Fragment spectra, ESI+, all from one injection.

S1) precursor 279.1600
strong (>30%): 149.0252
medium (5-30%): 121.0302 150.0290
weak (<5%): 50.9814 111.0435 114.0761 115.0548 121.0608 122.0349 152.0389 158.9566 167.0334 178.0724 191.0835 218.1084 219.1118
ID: The ion is C16H23O4+. This scan alone may not settle the call. Much of the strong signal is not assigned to this ion. Observed at 7.3 min.

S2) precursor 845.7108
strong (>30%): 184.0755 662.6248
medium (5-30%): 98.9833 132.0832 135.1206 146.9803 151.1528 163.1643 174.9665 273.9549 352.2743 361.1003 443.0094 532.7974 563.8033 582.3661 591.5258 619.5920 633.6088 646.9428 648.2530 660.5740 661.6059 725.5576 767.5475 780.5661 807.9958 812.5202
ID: A weak lead: PC O-40:2, C48H94NO7P, [M+NH4]+. Observed at 7.4 min.

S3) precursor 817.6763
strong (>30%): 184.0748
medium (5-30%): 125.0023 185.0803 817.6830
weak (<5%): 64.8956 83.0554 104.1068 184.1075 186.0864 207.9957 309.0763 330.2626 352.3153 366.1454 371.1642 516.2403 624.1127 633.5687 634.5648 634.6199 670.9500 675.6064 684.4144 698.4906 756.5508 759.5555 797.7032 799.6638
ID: Ion formula probably C46H94N2O7P+. (p = 0.74). Observed at 7.5 min.

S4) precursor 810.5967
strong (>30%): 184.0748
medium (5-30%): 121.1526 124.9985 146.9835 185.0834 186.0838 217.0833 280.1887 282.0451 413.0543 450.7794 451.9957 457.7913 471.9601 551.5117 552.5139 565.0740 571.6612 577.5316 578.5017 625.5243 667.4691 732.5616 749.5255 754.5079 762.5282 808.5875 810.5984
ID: Likely the lipid PC 38:4 (C46H84NO8P, [M+H]+). (p = 0.74). Observed at 7.5 min.
Peaks:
146.9835 C4H4O4P+
217.0833 C6H18O6P+
552.5139 C38H66NO+
625.5243 C41H69O4+
667.4691 C38H68O7P+
810.5984 C46H85NO8P+ (precursor)

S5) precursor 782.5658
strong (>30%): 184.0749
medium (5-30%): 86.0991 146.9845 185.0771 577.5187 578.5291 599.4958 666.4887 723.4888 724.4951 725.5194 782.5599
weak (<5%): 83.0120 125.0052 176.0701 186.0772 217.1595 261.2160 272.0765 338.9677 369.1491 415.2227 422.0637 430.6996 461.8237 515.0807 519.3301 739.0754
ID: Ion formula probably C42H82NNaO8P+. (p = 0.66). Observed at 7.9 min.
Peaks:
146.9845 C4H4O4P+
176.0701 C10H10NO2+
217.1595 C15H21O+
723.4888 C39H73NaO8P+ loss of C3H9N
724.4951 C38H72NNaO8P+ loss of C4H10
782.5599 C42H82NNaO8P+ (precursor)

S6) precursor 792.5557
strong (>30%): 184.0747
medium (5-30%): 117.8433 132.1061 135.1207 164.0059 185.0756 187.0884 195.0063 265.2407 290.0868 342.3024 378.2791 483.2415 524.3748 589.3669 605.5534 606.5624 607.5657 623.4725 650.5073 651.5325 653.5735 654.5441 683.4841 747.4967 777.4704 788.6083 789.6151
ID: Ion formula probably C45H79NO8P+. Class: Glycerophospholipids. (p = 0.79). Observed at 8.0 min.
Peaks:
342.3024 C20H40NO3+
589.3669 C34H54O6P+
607.5657 C39H75O4+
623.4725 C40H63O5+
747.4967 C43H72O8P+ loss of C2H7N

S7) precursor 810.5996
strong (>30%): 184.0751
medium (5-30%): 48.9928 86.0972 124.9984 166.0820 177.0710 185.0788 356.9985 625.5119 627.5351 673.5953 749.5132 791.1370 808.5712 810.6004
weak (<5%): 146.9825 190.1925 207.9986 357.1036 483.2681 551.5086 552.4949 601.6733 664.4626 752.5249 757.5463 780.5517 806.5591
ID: Likely the lipid PC 38:4 (C46H84NO8P, [M+H]+). (p = 0.81). Observed at 8.1 min.
Peaks:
48.9928 HO3+
86.0972 C5H12N+
177.0710 C14H9+
184.0751 C12H10NO+
625.5119 C34H74O7P+
627.5351 C41H71O4+
752.5249 C42H75NO8P+ loss of C4H10
780.5517 C44H79NO8P+ loss of C2H6
810.6004 C46H85NO8P+ (precursor)

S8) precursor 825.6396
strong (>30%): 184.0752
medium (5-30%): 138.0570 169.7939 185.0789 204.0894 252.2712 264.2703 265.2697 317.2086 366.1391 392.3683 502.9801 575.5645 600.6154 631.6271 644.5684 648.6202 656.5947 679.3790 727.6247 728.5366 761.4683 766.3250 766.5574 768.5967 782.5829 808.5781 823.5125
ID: Ion formula probably C45H91N2NaO7P+. Another ion of the same compound would help confirm this. (p = 0.72). Observed at 8.1 min.
Peaks:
184.0752 C12H10NO+
264.2703 C18H34N+

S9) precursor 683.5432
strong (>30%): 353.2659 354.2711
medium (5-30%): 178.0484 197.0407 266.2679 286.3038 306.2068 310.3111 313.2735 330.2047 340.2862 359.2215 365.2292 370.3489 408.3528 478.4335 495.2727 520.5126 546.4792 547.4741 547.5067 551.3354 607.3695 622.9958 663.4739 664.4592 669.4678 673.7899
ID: The ion is C38H76NaO8+. This scan alone may not settle the call. Observed at 8.4 min.

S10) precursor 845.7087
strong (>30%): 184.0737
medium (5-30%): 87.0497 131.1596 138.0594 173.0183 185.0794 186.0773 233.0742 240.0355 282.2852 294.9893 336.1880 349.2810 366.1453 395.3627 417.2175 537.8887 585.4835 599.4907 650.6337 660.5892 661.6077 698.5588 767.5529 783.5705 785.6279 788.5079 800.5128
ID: Likely the lipid PC O-40:2 (C48H94NO7P, [M+NH4]+). Observed at 8.5 min.

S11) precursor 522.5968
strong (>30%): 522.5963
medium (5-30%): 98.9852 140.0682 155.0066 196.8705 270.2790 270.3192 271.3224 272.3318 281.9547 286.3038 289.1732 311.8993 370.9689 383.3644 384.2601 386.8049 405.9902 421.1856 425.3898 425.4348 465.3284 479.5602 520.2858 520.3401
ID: Ion formula probably C36H76N+. This scan alone may not settle the call. Observed at 8.5 min.

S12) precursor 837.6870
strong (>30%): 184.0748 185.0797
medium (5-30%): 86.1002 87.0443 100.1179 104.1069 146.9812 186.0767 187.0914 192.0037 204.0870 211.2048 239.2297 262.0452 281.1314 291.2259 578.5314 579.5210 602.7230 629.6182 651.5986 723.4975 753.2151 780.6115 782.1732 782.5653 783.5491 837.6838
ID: Ion C49H94N2O6P+, likely [M+H]+ of C49H93N2O6P; structure open. Observed at 8.8 min.

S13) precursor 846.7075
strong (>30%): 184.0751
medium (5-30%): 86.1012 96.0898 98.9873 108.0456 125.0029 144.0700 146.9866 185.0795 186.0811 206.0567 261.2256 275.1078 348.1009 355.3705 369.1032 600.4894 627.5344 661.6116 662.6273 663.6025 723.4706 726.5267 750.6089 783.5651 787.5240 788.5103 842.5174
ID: A weak lead: PC O-40:2, C48H94NO7P, [M+NH4]+. The selected precursor is its M+1 isotope peak. (p = 0.59). Observed at 8.8 min.

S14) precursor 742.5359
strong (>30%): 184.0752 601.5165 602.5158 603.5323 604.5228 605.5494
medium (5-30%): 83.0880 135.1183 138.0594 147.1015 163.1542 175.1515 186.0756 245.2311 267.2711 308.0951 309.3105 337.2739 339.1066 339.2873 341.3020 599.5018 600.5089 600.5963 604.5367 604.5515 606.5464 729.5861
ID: Ion formula probably C41H77NO8P+. Class: Glycerophospholipids. (p = 0.57). Observed at 8.9 min.
Peaks:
147.1015 C7H15O3+
184.0752 C12H10NO+
186.0756 C8H12NO4+
337.2739 C21H37O3+
339.2873 C21H39O3+
599.5018 C39H67O4+
600.5089 C35H71NO4P+
601.5165 C39H69O4+
602.5158 C38H68NO4+
603.5323 C39H71O4+
605.5494 C39H73O4+
606.5464 C38H72NO4+

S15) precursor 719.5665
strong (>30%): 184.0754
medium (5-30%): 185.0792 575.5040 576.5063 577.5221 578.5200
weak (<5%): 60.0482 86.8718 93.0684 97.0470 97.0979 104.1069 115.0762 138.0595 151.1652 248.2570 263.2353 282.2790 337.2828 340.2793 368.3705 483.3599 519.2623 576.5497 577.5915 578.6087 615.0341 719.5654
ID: A weak lead: SM 34:1;O3, C39H79N2O7P, [M+H]+. (p = 0.57). Observed at 8.9 min.
Peaks:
184.0754 C12H10NO+
719.5654 C39H80N2O7P+ (precursor)

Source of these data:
Instrument: maXis
Preparation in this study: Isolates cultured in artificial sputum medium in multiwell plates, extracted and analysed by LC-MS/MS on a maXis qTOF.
Run type: pooled QC
Project: CF Strains ASM Media
Repository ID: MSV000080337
